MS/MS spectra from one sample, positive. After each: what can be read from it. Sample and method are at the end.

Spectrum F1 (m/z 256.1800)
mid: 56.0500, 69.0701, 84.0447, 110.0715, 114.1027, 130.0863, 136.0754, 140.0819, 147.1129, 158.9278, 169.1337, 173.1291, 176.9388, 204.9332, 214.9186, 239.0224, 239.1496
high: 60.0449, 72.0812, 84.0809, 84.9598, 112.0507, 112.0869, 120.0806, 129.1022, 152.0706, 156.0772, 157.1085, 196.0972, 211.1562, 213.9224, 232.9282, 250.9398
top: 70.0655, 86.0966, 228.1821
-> Low-mass fragments fit 120.0806 C8H10N+, 86.0966 C5H12N+, 84.0809 C5H10N+, 72.0812 C4H10N+, 70.0655 C4H8N+, 69.0701 C5H9+, 56.0500 C3H6N+. No confident formula. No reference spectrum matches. Eluted at 50 s.

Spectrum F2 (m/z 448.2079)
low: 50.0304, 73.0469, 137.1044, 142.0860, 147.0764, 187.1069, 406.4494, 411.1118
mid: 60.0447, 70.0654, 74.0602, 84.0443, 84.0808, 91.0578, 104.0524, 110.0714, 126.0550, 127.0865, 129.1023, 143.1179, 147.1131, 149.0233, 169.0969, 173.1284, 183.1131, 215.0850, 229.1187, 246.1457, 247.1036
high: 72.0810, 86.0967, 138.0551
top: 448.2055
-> Low-mass fragments fit 147.0764 C5H11N2O3+, 86.0967 C5H12N+, 84.0808 C5H10N+, 84.0443 C4H6NO+, 74.0602 C3H8NO+, 72.0810 C4H10N+, 70.0654 C4H8N+, 60.0447 C2H6NO+. Candidate ion formulas, none certain: C22H30N3O7+, score 0.26. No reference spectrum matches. Eluted at 38 s.

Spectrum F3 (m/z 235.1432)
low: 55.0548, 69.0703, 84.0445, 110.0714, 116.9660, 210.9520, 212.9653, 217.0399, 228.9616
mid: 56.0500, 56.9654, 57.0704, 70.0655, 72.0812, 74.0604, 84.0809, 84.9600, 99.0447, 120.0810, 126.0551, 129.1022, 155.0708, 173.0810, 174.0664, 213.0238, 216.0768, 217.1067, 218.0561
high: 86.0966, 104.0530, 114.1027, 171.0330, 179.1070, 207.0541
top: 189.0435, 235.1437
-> Best ion formula, uncertain: C13H19N2O2+. This scan alone may not settle the call. Eluted at 48 s.

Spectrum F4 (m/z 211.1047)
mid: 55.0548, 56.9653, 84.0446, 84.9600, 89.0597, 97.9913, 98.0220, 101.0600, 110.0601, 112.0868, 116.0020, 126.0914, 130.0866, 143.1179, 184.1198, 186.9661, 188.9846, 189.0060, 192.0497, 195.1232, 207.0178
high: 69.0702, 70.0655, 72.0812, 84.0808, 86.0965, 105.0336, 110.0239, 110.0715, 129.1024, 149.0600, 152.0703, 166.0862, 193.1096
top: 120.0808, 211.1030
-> Low-mass fragments fit 130.0866 C6H12NO2+, 101.0600 C5H9O2+, 89.0597 C4H9O2+, 86.0965 C5H12N+, 84.0808 C5H10N+, 84.0446 C4H6NO+, 72.0812 C4H10N+, 70.0655 C4H8N+, 69.0702 C5H9+, 55.0548 C4H7+. No confident formula. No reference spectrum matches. Eluted at 39 s.

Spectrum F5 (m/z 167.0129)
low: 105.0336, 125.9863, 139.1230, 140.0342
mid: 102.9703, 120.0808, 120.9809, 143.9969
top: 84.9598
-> Probably not a sample metabolite as such: calcium adduct ion, CaC5H7N2O2+. Eluted at 39 s.

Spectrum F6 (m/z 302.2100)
low: 84.0446, 87.0998, 110.0239, 110.0712, 115.0504 [C4H7N2O2+], 130.0862, 147.1130, 189.0434, 240.1342 [C11H18N3O3+ (loss of C3H10O)], 285.1558, 286.1404
mid: 70.0655 [C4H8N+], 84.0810 [C5H10N+], 87.0555 [C3H7N2O+], 102.0912 [C5H12NO+], 127.0504 [C5H7N2O2+], 129.1022 [C6H13N2O+], 132.1021 [C6H14NO2+], 143.1177 [C7H15N2O+], 144.0770 [C5H10N3O2+], 172.0719 [C6H10N3O3+], 186.1683, 189.1236 [C8H17N2O3+], 203.1392 [C9H19N2O3+ (loss of C5H9NO)], 213.1598 [C11H21N2O2+ (loss of C3H7NO2)], 223.1081, 269.1128
high: 72.0811 [C4H10N+], 185.1650 [C10H21N2O+]
top: 86.0966 [C5H12N+]
-> Best ion formula, uncertain: C14H28N3O4+. Eluted at 48 s.
Chance of each structure for C14H27N3O4 [M+H]+: Leu-Val-Ala, CC(C)CC(N)C(=O)NC(C(=O)NC(C)C(=O)O)C(C)C 0.09; Leu-Ala-Val, CC(C)CC(N)C(=O)NC(C)C(=O)NC(C(=O)O)C(C)C 0.08; Ile-Val-Ala, CCC(C)C(N)C(=O)NC(C(=O)NC(C)C(=O)O)C(C)C 0.06; Val-Leu-Ala, CC(C)CC(NC(=O)C(N)C(C)C)C(=O)NC(C)C(=O)O 0.06; Val-Ile-Ala, CCC(C)C(NC(=O)C(N)C(C)C)C(=O)NC(C)C(=O)O 0.06; not listed 0.65

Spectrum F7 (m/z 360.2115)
low: 87.0999, 101.1074 [C5H13N2+], 130.0862, 130.1056, 147.1126, 157.1337, 159.0769, 173.0924, 173.1281, 186.1686, 203.1384, 228.1714 [C11H22N3O2+], 230.0770 [C8H12N3O5+]
mid: 70.0655 [C4H8N+], 148.0606 [C5H10NO4+], 183.1492 [C10H19N2O+], 187.1449 [C9H19N2O2+], 213.1600 [C11H21N2O2+], 247.1288 [C10H19N2O5+]
high: 72.0811 [C4H10N+], 84.0810 [C5H10N+], 129.1023 [C6H13N2O+], 185.1649 [C10H21N2O+]
top: 86.0966 [C5H12N+]
-> [M+H]+ of C16H29N3O6; a weak lead is Leu-Val-Glu, CC(C)CC(N)C(=O)NC(C(=O)NC(CCC(=O)O)C(=O)O)C(C)C or something close to it. Likely class: Polypeptides. Eluted at 43 s.
Chance of each structure for C16H29N3O6 [M+H]+: Val-Ile-Glu, CCC(C)C(NC(=O)C(N)C(C)C)C(=O)NC(CCC(=O)O)C(=O)O 0.06; Leu-Val-Glu, CC(C)CC(N)C(=O)NC(C(=O)NC(CCC(=O)O)C(=O)O)C(C)C 0.04; Ile-Val-Glu, CCC(C)C(N)C(=O)NC(C(=O)NC(CCC(=O)O)C(=O)O)C(C)C 0.04; not listed 0.86

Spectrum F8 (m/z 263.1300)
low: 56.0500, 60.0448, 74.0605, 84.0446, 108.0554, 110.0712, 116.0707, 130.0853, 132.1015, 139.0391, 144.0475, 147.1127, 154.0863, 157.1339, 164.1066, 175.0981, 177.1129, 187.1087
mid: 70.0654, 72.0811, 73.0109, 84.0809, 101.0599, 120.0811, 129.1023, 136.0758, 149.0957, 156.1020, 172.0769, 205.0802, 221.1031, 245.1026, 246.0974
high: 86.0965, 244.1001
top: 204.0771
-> Low-mass fragments fit 120.0811 C8H10N+, 84.0809 C5H10N+, 72.0811 C4H10N+, 70.0654 C4H8N+. No confident formula. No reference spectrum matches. Eluted at 49 s.

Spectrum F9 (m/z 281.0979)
low: 69.0703, 84.0446, 133.0320, 149.0228, 150.0268, 175.1200, 183.1004, 221.0913, 233.0950
mid: 60.0449 [C2H6NO+], 61.0111 [C2H5S+], 70.0654 [C4H8N+], 72.0811 [C4H10N+], 74.0605 [C3H8NO+], 84.0810 [C5H10N+], 120.0809 [C8H10N+], 129.1022 [C6H13N2O+], 130.0866 [C6H12NO2+], 136.0758 [C8H10NO+], 147.1131 [C6H15N2O2+], 150.0585 [C5H12NO2S+], 159.1128 [C7H15N2O2+], 161.1077 [C10H13N2+], 169.0587, 179.1180 [C10H15N2O+], 180.1019 [C10H14NO2+], 238.1663, 281.1006 [C10H21N2O3S2+ (precursor)]
high: 56.0500 [C3H6N+], 86.0966 [C5H12N+]
top: 104.0529 [C4H10NS+]
-> Likely H-met-met-oh, CSCCC(N)C(=O)NC(CCSC)C(=O)O or a close isomer (C10H20N2O3S2, [M+H]+). Likely class: Carboxylic acids and derivatives. Eluted at 48 s.
Chance of each structure for C10H20N2O3S2 [M+H]+: H-met-met-oh, CSCCC(N)C(=O)NC(CCSC)C(=O)O 0.73; not listed 0.27

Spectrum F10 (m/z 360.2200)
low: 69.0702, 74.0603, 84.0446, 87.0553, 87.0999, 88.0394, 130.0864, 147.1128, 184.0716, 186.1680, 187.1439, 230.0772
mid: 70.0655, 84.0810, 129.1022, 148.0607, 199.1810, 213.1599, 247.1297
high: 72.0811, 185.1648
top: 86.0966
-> Low-mass fragments fit 86.0966 C5H12N+, 84.0810 C5H10N+, 72.0811 C4H10N+, 70.0655 C4H8N+. No confident formula. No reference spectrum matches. Eluted at 40 s.

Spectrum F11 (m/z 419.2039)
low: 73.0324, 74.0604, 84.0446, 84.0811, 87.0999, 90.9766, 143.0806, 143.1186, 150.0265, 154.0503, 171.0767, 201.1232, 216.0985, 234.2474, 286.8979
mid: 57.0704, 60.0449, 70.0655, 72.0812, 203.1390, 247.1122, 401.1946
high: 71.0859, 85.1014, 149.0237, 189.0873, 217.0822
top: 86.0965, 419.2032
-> Losses from the precursor: H2O to 401.1946. Low-mass fragments fit 154.0503 C7H8NO3+, 86.0965 C5H12N+, 85.1014 C6H13+, 72.0812 C4H10N+, 71.0859 C5H11+, 70.0655 C4H8N+, 60.0449 C2H6NO+, 57.0704 C4H9+. No confident formula. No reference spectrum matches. Eluted at 50 s.

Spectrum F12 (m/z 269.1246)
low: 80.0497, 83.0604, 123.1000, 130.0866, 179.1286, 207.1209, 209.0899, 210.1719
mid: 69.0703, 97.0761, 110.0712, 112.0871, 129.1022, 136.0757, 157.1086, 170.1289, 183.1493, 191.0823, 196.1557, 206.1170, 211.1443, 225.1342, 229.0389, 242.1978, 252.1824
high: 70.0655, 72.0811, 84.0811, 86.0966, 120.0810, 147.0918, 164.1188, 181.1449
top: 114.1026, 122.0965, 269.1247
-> Losses from the precursor: CO2 to 225.1342. Low-mass fragments fit 147.0918 C9H11N2+, 122.0965 C8H12N+, 120.0810 C8H10N+, 97.0761 C5H9N2+, 86.0966 C5H12N+, 84.0811 C5H10N+, 72.0811 C4H10N+, 70.0655 C4H8N+, 69.0703 C5H9+. Candidate ion formulas, none certain: C11H17N4O4+, score 0.41. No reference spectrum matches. Eluted at 46 s.

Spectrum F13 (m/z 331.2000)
low: 74.0605, 84.0446, 89.0712 [C3H9N2O+], 101.0712, 104.0531, 127.0866, 132.1019 [C6H14NO2+], 143.1184, 171.1140, 201.0876, 201.1234, 203.1400, 219.1354 [C9H19N2O4+], 227.1762 [C12H23N2O2+], 243.1350 [C11H19N2O4+ (loss of C3H8N2O)]
mid: 70.0656 [C4H8N+], 84.0809 [C5H10N+], 129.1023 [C6H13N2O+], 141.1024 [C7H13N2O+], 149.0598 [C9H9O2+], 169.0975 [C8H13N2O2+], 186.1238 [C8H16N3O2+], 187.1274, 199.1802 [C11H23N2O+], 213.1595 [C11H21N2O2+], 214.1187 [C9H16N3O3+], 215.1395 [C10H19N2O3+]
high: 72.0811 [C4H10N+], 185.1649 [C10H21N2O+]
top: 86.0966 [C5H12N+]
-> [M+H]+ of C14H26N4O5; a weak lead is Asn-Val-Val, CC(C)C(NC(=O)C(NC(=O)C(N)CC(N)=O)C(C)C)C(=O)O or something close to it. Likely class: Polypeptides. Eluted at 49 s.
Chance of each structure for C14H26N4O5 [M+H]+: Asn-Val-Val, CC(C)C(NC(=O)C(NC(=O)C(N)CC(N)=O)C(C)C)C(=O)O 0.37; not listed 0.63

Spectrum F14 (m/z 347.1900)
low: 130.0865, 164.0345, 175.1191, 197.1284, 200.1396, 217.1007, 328.1233, 330.1656
mid: 56.0501 [C3H6N+], 74.0603 [C3H8NO+], 84.0446 [C4H6NO+], 84.0809 [C5H10N+], 104.0528, 113.0711 [C5H9N2O+], 129.1027 [C6H13N2O+], 132.1019 [C6H14NO2+], 136.0759 [C8H10NO+], 143.1179 [C7H15N2O+], 171.1129 [C8H15N2O2+], 173.1284 [C8H17N2O2+], 181.0608 [C8H9N2O3+], 186.1240 [C8H16N3O2+], 186.1683, 199.0720 [C8H11N2O4+], 201.1241 [C9H17N2O3+], 213.1588 [C11H21N2O2+], 217.1188 [C9H17N2O4+], 243.1342 [C11H19N2O4+], 247.1100
high: 60.0449 [C2H6NO+], 70.0655 [C4H8N+], 72.0811 [C4H10N+], 185.1647 [C10H21N2O+], 216.0984 [C8H14N3O4+]
top: 86.0965 [C5H12N+], 105.0659 [C3H9N2O2+]
-> [M+H]+ of C14H26N4O6; a weak lead is Ser-Gln-Ile, CCC(C)C(NC(=O)C(CCC(N)=O)NC(=O)C(N)CO)C(=O)O or something close to it. Eluted at 39 s.
Chance of each structure for C14H26N4O6 [M+H]+: Ser-Gln-Ile, CCC(C)C(NC(=O)C(CCC(N)=O)NC(=O)C(N)CO)C(=O)O 0.12; Gln-Ser-Ile, CCC(C)C(NC(=O)C(CO)NC(=O)C(N)CCC(N)=O)C(=O)O 0.05; Ser-Gln-Leu, CC(C)CC(NC(=O)C(CCC(N)=O)NC(=O)C(N)CO)C(=O)O 0.04; Gln-Ser-Leu, CC(C)CC(NC(=O)C(CO)NC(=O)C(N)CCC(N)=O)C(=O)O 0.03; not listed 0.76

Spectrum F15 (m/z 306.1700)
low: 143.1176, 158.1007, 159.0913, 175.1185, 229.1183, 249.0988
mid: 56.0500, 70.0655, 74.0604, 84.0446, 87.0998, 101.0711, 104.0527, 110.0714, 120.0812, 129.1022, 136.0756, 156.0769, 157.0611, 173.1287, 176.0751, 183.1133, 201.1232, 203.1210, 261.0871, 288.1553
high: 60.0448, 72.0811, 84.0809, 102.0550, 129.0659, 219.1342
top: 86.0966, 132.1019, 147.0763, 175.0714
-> Low-mass fragments fit 129.0659 C5H9N2O2+, 120.0812 C8H10N+, 102.0550 C4H8NO2+, 101.0711 C4H9N2O+, 86.0966 C5H12N+, 84.0809 C5H10N+, 84.0446 C4H6NO+, 74.0604 C3H8NO+, 72.0811 C4H10N+, 70.0655 C4H8N+, 60.0448 C2H6NO+, 56.0500 C3H6N+. No confident formula. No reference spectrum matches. Eluted at 40 s.

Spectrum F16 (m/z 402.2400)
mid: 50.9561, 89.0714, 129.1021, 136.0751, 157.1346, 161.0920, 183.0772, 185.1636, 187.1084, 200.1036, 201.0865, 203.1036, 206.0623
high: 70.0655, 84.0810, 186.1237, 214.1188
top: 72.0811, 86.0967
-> Low-mass fragments fit 161.0920 C6H13N2O3+, 157.1346 C8H17N2O+, 89.0714 C3H9N2O+, 86.0967 C5H12N+, 84.0810 C5H10N+, 72.0811 C4H10N+, 70.0655 C4H8N+. Candidate ion formulas, none certain: C22H32N3O4+, score 0.18. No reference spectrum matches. Eluted at 48 s.

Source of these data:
Organism: Rattus norvegicus
Instrument: Q Exactive
Preparation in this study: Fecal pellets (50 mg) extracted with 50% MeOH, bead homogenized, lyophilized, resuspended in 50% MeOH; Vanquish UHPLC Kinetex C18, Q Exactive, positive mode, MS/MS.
Material: feces
Study: ONR RatStudy
